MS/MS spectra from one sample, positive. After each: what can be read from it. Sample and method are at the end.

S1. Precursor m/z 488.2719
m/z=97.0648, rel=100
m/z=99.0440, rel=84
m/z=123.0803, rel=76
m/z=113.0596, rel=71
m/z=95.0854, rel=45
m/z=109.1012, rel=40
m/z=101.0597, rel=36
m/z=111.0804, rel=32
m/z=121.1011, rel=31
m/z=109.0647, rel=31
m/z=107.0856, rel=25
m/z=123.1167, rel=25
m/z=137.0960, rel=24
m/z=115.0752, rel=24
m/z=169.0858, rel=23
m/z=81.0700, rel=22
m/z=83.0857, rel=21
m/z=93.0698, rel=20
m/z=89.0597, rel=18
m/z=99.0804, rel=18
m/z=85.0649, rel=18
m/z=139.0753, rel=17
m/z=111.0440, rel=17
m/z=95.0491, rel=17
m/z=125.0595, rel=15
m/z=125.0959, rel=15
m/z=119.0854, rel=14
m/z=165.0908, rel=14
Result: Likely formula C20H38O12 ([M+NH4]+, ion C20H42NO12+). Retention 7.4 min.
Fragment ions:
165.0908 C10H13O2+
119.0854 C9H11+
115.0752 C6H11O2+
113.0596 C6H9O2+
111.0804 C7H11O+
111.0440 C6H7O2+
109.1012 C8H13+
109.0647 C7H9O+
107.0856 C8H11+
101.0597 C5H9O2+
99.0804 C6H11O+
99.0440 C5H7O2+
97.0648 C6H9O+
95.0854 C7H11+
95.0491 C6H7O+
93.0698 C7H9+
89.0597 C4H9O2+
85.0649 C5H9O+
83.0857 C6H11+
81.0700 C6H9+

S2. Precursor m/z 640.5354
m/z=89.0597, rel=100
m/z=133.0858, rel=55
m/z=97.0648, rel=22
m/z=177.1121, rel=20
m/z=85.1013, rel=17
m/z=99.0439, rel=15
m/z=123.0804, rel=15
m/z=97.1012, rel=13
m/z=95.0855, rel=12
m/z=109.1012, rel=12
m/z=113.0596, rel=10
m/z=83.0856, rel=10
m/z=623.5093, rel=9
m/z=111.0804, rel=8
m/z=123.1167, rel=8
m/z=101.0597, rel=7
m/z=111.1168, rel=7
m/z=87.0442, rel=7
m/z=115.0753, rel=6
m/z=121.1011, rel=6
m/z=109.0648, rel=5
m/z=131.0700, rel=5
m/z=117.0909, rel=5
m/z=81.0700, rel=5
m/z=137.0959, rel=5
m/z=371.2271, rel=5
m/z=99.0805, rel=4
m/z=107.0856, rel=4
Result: Ion formula probably C34H74NO9+. The call may need more than this one scan. Retention 7.6 min.
Fragment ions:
623.5093 C34H71O9+ (NH3 lost)
371.2271 C16H35O9+
117.0909 C6H13O2+
115.0753 C6H11O2+
113.0596 C6H9O2+
111.1168 C8H15+
111.0804 C7H11O+
109.1012 C8H13+
109.0648 C7H9O+
107.0856 C8H11+
101.0597 C5H9O2+
99.0805 C6H11O+
99.0439 C5H7O2+
97.1012 C7H13+
97.0648 C6H9O+
95.0855 C7H11+
87.0442 C4H7O2+
85.1013 C6H13+
83.0856 C6H11+
81.0700 C6H9+
Structure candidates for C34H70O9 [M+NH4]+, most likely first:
CCCCCCCCCCCCCCCCCCOCCOCCOCCOCCOCCOCCOCCOCCO (0.20)
not listed (0.80)

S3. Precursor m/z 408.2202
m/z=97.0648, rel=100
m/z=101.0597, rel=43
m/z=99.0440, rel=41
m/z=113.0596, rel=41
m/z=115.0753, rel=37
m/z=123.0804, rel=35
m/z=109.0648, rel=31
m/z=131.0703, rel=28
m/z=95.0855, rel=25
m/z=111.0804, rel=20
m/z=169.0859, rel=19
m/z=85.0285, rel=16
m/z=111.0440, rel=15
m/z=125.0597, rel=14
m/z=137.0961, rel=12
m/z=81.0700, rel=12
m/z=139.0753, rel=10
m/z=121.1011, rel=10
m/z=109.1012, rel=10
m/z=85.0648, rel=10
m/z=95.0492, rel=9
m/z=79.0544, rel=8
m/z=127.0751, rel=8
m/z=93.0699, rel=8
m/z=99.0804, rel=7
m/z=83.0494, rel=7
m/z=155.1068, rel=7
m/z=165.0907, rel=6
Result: Candidate ion formulas, none certain: C22H34NO4S+, score 0.87. Top candidate: [M+H]+ of C22H33NO4S. Assuming C22H34NO4S+: fragment formulas: 165.0907 C10H13O2+, 155.1068 C9H15O2+, 115.0753 C6H11O2+, 113.0596 C6H9O2+, 111.0804 C7H11O+, 111.0440 C6H7O2+, 109.1012 C8H13+, 109.0648 C7H9O+, 101.0597 C5H9O2+, 99.0804 C6H11O+, 99.0440 C5H7O2+, 97.0648 C6H9O+, 95.0855 C7H11+, 95.0492 C6H7O+, 93.0699 C7H9+, 85.0648 C5H9O+, 85.0285 C4H5O2+, 83.0494 C5H7O+, 81.0700 C6H9+, 79.0544 C6H7+. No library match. Retention 7.6 min.

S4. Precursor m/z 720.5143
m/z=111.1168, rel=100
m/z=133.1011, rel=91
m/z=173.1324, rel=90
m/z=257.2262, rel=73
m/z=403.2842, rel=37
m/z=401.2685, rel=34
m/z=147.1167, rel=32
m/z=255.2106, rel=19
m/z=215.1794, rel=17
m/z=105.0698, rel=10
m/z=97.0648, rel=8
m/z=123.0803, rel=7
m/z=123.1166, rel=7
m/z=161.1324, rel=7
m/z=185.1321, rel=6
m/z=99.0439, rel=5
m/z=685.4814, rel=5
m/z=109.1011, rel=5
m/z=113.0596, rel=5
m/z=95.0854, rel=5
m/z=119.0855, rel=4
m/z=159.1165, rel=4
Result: Small ions: 173.1324 C13H17+, 161.1324 C12H17+, 147.1167 C11H15+, 133.1011 C10H13+, 111.1168 C8H15+, 105.0698 C8H9+, 99.0439 C5H7O2+, 97.0648 C6H9O+. Candidate ion formulas, none certain: C40H70N3O8+, score 0.09. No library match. Retention 7.5 min.

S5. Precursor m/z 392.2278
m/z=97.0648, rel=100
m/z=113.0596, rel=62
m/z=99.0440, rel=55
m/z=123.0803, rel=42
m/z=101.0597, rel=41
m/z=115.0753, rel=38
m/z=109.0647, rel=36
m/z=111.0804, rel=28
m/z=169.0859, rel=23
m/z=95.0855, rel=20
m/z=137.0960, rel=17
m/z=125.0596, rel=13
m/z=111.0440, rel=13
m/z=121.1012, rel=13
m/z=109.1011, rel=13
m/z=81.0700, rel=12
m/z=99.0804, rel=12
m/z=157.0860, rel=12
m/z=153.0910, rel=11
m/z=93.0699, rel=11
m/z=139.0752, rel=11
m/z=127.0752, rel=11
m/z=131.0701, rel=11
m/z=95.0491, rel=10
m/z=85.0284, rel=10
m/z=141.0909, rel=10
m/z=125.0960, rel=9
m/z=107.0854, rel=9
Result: Ion formula probably C18H34NO8+. Retention 7.7 min.
Fragment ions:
157.0860 C8H13O3+
115.0753 C6H11O2+
113.0596 C6H9O2+
111.0804 C7H11O+
111.0440 C6H7O2+
109.1011 C8H13+
109.0647 C7H9O+
107.0854 C8H11+
101.0597 C5H9O2+
99.0804 C6H11O+
99.0440 C5H7O2+
97.0648 C6H9O+
95.0855 C7H11+
95.0491 C6H7O+
93.0699 C7H9+
85.0284 C4H5O2+
81.0700 C6H9+

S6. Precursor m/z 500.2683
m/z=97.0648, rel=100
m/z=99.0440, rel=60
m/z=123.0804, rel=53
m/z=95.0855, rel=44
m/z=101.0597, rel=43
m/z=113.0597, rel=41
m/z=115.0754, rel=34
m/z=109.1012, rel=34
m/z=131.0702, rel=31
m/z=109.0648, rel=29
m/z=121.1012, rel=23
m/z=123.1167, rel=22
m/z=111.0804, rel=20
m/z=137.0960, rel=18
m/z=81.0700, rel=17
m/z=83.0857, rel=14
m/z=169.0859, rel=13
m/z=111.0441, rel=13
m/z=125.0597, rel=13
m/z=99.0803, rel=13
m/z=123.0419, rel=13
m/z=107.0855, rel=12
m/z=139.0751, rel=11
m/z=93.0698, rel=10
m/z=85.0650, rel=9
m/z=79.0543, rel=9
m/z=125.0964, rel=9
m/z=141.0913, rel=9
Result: Candidate ion formulas, none certain: C25H42NO7S+, score 0.80. Assuming C25H42NO7S+: main product ions: 115.0754 C6H11O2+, 113.0597 C6H9O2+, 111.0804 C7H11O+, 111.0441 C6H7O2+, 109.1012 C8H13+, 109.0648 C7H9O+, 107.0855 C8H11+, 101.0597 C5H9O2+, 99.0803 C6H11O+, 99.0440 C5H7O2+, 97.0648 C6H9O+, 95.0855 C7H11+, 93.0698 C7H9+, 85.0650 C5H9O+, 83.0857 C6H11+, 81.0700 C6H9+, 79.0543 C6H7+. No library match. Retention 7.6 min.

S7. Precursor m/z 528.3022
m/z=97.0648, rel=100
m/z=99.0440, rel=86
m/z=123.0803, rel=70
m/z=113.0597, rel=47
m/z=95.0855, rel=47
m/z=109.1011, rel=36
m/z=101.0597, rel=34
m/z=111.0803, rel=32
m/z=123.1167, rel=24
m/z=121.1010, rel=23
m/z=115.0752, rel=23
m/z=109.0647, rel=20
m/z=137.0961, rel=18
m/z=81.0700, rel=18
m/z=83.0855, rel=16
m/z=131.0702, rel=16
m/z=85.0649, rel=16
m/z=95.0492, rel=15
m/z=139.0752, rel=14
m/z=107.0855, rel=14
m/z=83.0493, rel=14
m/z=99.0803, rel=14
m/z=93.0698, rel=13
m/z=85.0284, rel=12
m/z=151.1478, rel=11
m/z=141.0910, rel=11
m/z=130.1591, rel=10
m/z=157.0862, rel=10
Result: Candidate ion formulas, none certain: C23H46NO12+, score 0.85. Assuming C23H46NO12+: fragments: 157.0862 C8H13O3+, 151.1478 C11H19+, 115.0752 C6H11O2+, 113.0597 C6H9O2+, 111.0803 C7H11O+, 109.1011 C8H13+, 109.0647 C7H9O+, 107.0855 C8H11+, 101.0597 C5H9O2+, 99.0803 C6H11O+, 99.0440 C5H7O2+, 97.0648 C6H9O+, 95.0855 C7H11+, 95.0492 C6H7O+, 93.0698 C7H9+, 85.0649 C5H9O+, 85.0284 C4H5O2+, 83.0855 C6H11+, 83.0493 C5H7O+, 81.0700 C6H9+. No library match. Retention 7.8 min.

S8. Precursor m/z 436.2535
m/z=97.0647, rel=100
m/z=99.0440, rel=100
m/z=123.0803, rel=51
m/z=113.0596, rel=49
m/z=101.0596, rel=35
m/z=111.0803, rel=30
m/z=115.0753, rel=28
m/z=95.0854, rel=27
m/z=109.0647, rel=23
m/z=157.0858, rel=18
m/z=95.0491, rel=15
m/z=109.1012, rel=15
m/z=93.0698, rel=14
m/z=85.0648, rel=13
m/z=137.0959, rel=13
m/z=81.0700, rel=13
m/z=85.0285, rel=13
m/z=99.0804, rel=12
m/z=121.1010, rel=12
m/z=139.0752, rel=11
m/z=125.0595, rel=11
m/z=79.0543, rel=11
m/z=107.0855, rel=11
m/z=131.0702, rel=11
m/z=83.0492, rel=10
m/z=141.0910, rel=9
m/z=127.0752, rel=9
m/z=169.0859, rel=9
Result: Likely formula C20H34O9 ([M+NH4]+, ion C20H38NO9+). Retention 7.3 min.
Fragment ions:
157.0858 C8H13O3+
115.0753 C6H11O2+
113.0596 C6H9O2+
111.0803 C7H11O+
109.1012 C8H13+
109.0647 C7H9O+
107.0855 C8H11+
101.0596 C5H9O2+
99.0804 C6H11O+
99.0440 C5H7O2+
97.0647 C6H9O+
95.0854 C7H11+
95.0491 C6H7O+
93.0698 C7H9+
85.0648 C5H9O+
85.0285 C4H5O2+
83.0492 C5H7O+
81.0700 C6H9+
79.0543 C6H7+

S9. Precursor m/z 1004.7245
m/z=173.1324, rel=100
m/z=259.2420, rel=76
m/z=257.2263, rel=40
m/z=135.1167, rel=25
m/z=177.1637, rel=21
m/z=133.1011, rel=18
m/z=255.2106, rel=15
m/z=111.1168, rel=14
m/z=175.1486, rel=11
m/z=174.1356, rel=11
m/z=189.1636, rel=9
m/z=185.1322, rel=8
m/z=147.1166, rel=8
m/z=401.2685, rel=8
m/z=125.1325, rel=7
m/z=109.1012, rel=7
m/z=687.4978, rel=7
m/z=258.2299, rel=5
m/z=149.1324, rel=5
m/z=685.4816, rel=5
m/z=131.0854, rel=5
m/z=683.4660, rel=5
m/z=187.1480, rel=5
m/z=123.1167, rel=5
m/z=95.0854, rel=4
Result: Small ions: 173.1324 C13H17+, 149.1324 C11H17+, 147.1166 C11H15+, 135.1167 C10H15+, 133.1011 C10H13+, 131.0854 C10H11+, 125.1325 C9H17+, 111.1168 C8H15+, 109.1012 C8H13+. No formula scored well. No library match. Retention 7.5 min.

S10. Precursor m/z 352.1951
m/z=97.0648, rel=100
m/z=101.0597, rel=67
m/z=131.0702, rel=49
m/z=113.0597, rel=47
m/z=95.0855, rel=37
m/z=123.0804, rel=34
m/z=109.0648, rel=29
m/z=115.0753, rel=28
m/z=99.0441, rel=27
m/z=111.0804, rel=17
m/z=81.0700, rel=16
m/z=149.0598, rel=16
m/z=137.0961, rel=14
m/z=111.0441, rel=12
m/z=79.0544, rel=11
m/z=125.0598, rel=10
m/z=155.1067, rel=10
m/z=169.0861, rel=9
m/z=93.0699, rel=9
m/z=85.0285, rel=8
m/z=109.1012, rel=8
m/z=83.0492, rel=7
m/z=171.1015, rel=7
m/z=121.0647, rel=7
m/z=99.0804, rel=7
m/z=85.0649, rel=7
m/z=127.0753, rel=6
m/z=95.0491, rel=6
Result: Likely formula C15H26O8 ([M+NH4]+, ion C15H30NO8+). Retention 7.6 min.
Fragment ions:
171.1015 C9H15O3+
155.1067 C9H15O2+
149.0598 C9H9O2+
121.0647 C8H9O+
115.0753 C6H11O2+
113.0597 C6H9O2+
111.0804 C7H11O+
111.0441 C6H7O2+
109.1012 C8H13+
109.0648 C7H9O+
101.0597 C5H9O2+
99.0804 C6H11O+
99.0441 C5H7O2+
97.0648 C6H9O+
95.0855 C7H11+
95.0491 C6H7O+
93.0699 C7H9+
85.0649 C5H9O+
85.0285 C4H5O2+
83.0492 C5H7O+
81.0700 C6H9+
79.0544 C6H7+

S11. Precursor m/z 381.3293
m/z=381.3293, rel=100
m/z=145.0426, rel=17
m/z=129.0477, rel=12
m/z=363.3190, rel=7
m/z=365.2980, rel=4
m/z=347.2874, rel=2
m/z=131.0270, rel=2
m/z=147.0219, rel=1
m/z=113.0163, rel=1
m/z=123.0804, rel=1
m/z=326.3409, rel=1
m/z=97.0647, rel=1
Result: Losses from the precursor: H2O to 363.3190. No formula scored well. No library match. Retention 7.4 min.

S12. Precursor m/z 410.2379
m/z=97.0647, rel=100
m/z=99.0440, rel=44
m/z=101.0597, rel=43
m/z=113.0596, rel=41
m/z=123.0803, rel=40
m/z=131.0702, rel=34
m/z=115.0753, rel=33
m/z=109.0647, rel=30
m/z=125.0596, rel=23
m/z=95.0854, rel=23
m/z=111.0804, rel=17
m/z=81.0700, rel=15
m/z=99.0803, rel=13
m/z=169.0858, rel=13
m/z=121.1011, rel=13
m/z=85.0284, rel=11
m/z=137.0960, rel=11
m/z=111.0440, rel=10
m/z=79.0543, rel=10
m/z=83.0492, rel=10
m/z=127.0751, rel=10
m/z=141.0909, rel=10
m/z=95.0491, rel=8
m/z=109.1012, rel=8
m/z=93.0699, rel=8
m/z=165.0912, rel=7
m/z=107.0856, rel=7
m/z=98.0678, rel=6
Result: Likely formula C18H32O9 ([M+NH4]+, ion C18H36NO9+). Retention 7.5 min.
Fragment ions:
165.0912 C10H13O2+
115.0753 C6H11O2+
113.0596 C6H9O2+
111.0804 C7H11O+
111.0440 C6H7O2+
109.1012 C8H13+
109.0647 C7H9O+
107.0856 C8H11+
101.0597 C5H9O2+
99.0803 C6H11O+
99.0440 C5H7O2+
97.0647 C6H9O+
95.0854 C7H11+
95.0491 C6H7O+
93.0699 C7H9+
85.0284 C4H5O2+
83.0492 C5H7O+
81.0700 C6H9+
79.0543 C6H7+

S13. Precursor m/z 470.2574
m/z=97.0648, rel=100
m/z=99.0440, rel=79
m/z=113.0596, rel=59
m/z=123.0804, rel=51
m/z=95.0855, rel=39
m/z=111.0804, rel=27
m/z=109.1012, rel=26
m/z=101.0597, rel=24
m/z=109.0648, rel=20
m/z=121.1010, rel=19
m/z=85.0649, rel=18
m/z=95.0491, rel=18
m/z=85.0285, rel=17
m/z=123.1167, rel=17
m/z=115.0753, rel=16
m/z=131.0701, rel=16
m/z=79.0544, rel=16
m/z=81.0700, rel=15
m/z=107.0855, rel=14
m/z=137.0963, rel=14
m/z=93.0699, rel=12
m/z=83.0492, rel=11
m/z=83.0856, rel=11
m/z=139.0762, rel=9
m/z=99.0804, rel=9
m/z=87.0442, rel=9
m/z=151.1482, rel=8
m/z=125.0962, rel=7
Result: Ion formula probably C20H40NO11+. This ion alone may not settle the call. Retention 7.6 min.
Fragment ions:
151.1482 C11H19+
115.0753 C6H11O2+
113.0596 C6H9O2+
111.0804 C7H11O+
109.1012 C8H13+
109.0648 C7H9O+
107.0855 C8H11+
101.0597 C5H9O2+
99.0804 C6H11O+
99.0440 C5H7O2+
97.0648 C6H9O+
95.0855 C7H11+
95.0491 C6H7O+
93.0699 C7H9+
87.0442 C4H7O2+
85.0649 C5H9O+
85.0285 C4H5O2+
83.0856 C6H11+
83.0492 C5H7O+
81.0700 C6H9+
79.0544 C6H7+

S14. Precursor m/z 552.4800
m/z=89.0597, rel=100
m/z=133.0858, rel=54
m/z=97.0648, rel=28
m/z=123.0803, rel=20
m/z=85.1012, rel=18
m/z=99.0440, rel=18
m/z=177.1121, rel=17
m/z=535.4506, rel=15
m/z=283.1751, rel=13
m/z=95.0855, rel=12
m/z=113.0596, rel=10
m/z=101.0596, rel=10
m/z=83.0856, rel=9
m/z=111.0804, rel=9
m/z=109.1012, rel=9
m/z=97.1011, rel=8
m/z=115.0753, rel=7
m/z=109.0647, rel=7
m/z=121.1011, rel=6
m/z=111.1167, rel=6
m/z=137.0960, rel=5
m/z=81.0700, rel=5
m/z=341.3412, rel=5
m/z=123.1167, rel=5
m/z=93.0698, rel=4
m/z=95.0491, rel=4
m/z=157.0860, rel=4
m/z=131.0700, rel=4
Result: Small ions: 133.0858 C6H13O3+, 115.0753 C6H11O2+, 113.0596 C6H9O2+, 111.1167 C8H15+, 111.0804 C7H11O+, 109.1012 C8H13+, 109.0647 C7H9O+, 101.0596 C5H9O2+, 99.0440 C5H7O2+, 97.1011 C7H13+, 97.0648 C6H9O+, 95.0855 C7H11+, 89.0597 C4H9O2+, 85.1012 C6H13+, 83.0856 C6H11+. No formula scored well. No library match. Retention 7.4 min.

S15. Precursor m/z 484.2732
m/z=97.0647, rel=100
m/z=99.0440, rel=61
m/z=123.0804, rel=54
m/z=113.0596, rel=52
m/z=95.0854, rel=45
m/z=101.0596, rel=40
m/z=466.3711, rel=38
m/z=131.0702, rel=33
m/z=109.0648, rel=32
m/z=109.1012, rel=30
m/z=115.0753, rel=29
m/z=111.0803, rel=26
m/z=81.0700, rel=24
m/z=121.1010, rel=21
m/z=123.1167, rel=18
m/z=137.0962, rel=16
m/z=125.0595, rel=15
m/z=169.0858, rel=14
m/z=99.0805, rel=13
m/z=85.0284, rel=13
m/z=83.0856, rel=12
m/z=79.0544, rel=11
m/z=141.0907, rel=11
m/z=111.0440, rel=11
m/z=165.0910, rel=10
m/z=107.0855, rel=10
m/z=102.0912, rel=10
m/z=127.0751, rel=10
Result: Ion formula probably C21H42NO11+. Retention 7.4 min.
Fragment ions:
165.0910 C10H13O2+
115.0753 C6H11O2+
113.0596 C6H9O2+
111.0803 C7H11O+
111.0440 C6H7O2+
109.1012 C8H13+
109.0648 C7H9O+
107.0855 C8H11+
101.0596 C5H9O2+
99.0805 C6H11O+
99.0440 C5H7O2+
97.0647 C6H9O+
95.0854 C7H11+
85.0284 C4H5O2+
83.0856 C6H11+
81.0700 C6H9+
79.0544 C6H7+

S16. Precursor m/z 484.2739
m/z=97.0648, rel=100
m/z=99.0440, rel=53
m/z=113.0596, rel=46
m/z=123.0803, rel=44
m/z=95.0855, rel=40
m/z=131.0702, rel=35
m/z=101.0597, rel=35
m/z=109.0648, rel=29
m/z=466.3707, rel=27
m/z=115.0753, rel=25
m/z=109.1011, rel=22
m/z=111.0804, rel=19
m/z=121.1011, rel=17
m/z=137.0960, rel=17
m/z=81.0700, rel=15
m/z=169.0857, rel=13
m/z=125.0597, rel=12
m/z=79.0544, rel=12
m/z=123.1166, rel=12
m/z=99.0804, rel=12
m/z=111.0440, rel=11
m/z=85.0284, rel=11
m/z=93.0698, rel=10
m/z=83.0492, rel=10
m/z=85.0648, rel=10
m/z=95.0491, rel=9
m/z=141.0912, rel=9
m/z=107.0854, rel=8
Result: Ion formula probably C21H42NO11+. Retention 7.7 min.
Fragment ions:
115.0753 C6H11O2+
113.0596 C6H9O2+
111.0804 C7H11O+
111.0440 C6H7O2+
109.1011 C8H13+
109.0648 C7H9O+
107.0854 C8H11+
101.0597 C5H9O2+
99.0804 C6H11O+
99.0440 C5H7O2+
97.0648 C6H9O+
95.0855 C7H11+
95.0491 C6H7O+
93.0698 C7H9+
85.0648 C5H9O+
85.0284 C4H5O2+
83.0492 C5H7O+
81.0700 C6H9+
79.0544 C6H7+

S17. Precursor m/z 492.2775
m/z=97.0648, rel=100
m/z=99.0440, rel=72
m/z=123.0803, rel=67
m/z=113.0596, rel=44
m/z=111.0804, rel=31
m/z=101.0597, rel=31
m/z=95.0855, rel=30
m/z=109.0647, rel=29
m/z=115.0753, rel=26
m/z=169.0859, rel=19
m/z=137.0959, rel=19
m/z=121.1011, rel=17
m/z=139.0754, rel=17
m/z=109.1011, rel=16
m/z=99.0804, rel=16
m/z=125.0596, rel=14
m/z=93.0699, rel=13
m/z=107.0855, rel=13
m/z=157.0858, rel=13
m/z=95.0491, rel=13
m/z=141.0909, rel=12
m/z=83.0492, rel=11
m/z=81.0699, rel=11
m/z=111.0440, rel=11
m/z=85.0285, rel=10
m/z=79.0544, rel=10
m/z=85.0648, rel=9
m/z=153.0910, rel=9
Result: Candidate ion formulas, none certain: C27H42NO5S+, score 0.84. Assuming C27H42NO5S+: fragments: 157.0858 C8H13O3+, 115.0753 C6H11O2+, 113.0596 C6H9O2+, 111.0804 C7H11O+, 111.0440 C6H7O2+, 109.1011 C8H13+, 109.0647 C7H9O+, 107.0855 C8H11+, 101.0597 C5H9O2+, 99.0804 C6H11O+, 99.0440 C5H7O2+, 97.0648 C6H9O+, 95.0855 C7H11+, 95.0491 C6H7O+, 93.0699 C7H9+, 85.0648 C5H9O+, 85.0285 C4H5O2+, 83.0492 C5H7O+, 81.0699 C6H9+, 79.0544 C6H7+. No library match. Retention 7.5 min.

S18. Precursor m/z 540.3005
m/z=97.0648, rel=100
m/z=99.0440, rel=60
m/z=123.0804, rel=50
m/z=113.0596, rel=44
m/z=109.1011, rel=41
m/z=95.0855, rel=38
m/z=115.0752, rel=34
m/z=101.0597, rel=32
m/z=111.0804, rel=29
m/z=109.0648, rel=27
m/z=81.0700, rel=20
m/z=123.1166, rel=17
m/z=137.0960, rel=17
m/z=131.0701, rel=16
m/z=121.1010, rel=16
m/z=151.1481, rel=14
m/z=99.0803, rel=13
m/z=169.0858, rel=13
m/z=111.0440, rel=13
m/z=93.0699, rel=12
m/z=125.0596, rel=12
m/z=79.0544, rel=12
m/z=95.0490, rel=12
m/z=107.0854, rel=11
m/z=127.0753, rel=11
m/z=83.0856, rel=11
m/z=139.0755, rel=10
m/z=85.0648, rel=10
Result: Small ions: 151.1481 C11H19+, 115.0752 C6H11O2+, 113.0596 C6H9O2+, 111.0804 C7H11O+, 111.0440 C6H7O2+, 109.1011 C8H13+, 109.0648 C7H9O+, 107.0854 C8H11+, 101.0597 C5H9O2+, 99.0803 C6H11O+, 99.0440 C5H7O2+, 97.0648 C6H9O+, 95.0855 C7H11+, 95.0490 C6H7O+, 93.0699 C7H9+, 85.0648 C5H9O+, 83.0856 C6H11+, 81.0700 C6H9+, 79.0544 C6H7+. Candidate ion formulas, none certain: C28H48NO5P2+, score 0.48; C24H46NO12+, score 0.47. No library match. Retention 7.4 min.

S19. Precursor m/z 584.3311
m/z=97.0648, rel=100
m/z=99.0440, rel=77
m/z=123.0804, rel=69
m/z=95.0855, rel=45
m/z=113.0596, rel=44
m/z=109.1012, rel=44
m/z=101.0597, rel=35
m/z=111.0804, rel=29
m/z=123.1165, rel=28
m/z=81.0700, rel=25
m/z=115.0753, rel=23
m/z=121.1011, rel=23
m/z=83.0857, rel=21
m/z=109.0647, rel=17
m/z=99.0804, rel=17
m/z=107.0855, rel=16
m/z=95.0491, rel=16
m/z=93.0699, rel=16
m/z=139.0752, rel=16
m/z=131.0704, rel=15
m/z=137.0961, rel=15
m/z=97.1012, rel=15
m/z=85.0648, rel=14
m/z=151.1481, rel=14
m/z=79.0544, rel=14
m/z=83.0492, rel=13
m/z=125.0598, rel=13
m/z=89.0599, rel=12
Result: Ion formula probably C26H50NO13+. Retention 7.6 min.
Fragment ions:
151.1481 C11H19+
115.0753 C6H11O2+
113.0596 C6H9O2+
111.0804 C7H11O+
109.1012 C8H13+
109.0647 C7H9O+
107.0855 C8H11+
101.0597 C5H9O2+
99.0804 C6H11O+
99.0440 C5H7O2+
97.1012 C7H13+
97.0648 C6H9O+
95.0855 C7H11+
95.0491 C6H7O+
93.0699 C7H9+
89.0599 C4H9O2+
85.0648 C5H9O+
83.0857 C6H11+
83.0492 C5H7O+
81.0700 C6H9+
79.0544 C6H7+

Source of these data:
MS platform: Q Exactive
Study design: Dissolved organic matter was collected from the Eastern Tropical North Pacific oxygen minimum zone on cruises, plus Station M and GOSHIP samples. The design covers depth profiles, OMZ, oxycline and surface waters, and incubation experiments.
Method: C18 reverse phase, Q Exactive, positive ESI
Run type: blank
Project: Lab ETNP 2017 and 2018
